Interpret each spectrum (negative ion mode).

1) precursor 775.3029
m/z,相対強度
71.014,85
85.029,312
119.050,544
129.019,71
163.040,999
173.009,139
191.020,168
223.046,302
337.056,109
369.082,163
Small ions: 129.019 C5H5O4-, 85.029 C4H5O2-, 71.014 C3H3O2-. Formula: undetermined. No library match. Energy setting: 27.5.

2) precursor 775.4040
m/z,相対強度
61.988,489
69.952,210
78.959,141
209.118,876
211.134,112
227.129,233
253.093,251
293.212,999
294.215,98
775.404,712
Formula: undetermined. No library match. Energy setting: 27.5.

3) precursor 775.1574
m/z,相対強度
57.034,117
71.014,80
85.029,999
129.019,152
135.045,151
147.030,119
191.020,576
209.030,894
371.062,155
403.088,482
Small ions: 147.030 C5H7O5-, 85.029 C4H5O2-, 71.014 C3H3O2-, 57.034 C3H5O-. Formula: undetermined. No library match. Energy setting: 27.5.

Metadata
Source given for the study: Begonia cucullata
Acquired on: Q Exactive
Project: Reference metabolome of Begonia cucullata, several tissues, redundant spectra removed
